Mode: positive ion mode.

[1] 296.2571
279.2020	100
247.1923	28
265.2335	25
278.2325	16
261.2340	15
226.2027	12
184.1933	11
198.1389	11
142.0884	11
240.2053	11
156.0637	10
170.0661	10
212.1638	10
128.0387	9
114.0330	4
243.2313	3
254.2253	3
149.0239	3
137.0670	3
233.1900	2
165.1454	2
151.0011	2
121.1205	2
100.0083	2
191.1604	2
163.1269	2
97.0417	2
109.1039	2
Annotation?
Best ion formula, uncertain: C18H34NO2+. Observed at 25.5 min.

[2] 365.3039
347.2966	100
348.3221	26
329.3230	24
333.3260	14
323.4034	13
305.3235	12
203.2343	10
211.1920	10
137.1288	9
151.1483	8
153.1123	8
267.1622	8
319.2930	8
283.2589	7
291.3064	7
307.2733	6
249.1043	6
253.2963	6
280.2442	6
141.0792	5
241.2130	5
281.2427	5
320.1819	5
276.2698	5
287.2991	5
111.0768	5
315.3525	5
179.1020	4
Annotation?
Best ion formula, uncertain: C23H41O3+. Observed at 34.4 min.

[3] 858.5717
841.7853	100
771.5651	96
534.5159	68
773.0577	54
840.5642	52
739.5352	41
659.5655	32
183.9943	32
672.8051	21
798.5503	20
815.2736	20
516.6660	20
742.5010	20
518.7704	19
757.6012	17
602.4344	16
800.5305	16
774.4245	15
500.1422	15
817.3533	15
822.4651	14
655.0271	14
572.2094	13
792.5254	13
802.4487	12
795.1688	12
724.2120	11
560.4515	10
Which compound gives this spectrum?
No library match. No formula scored well. Mass differences fit H2O to 840.5642, C2H4O2 to 798.5503. Observed at 38.3 min.

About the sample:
Organism or sample type: Homo sapiens
MS platform: LTQ Orbitrap Velos
Study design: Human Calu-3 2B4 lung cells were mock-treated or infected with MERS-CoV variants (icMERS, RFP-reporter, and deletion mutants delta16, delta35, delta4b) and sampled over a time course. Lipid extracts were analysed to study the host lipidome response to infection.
Run details: method: lipidomics, positive mode; treatment: MERS-CoV delta16 mutant infection; material: Calu-3 2B4 cells; time: 12 hours
Title: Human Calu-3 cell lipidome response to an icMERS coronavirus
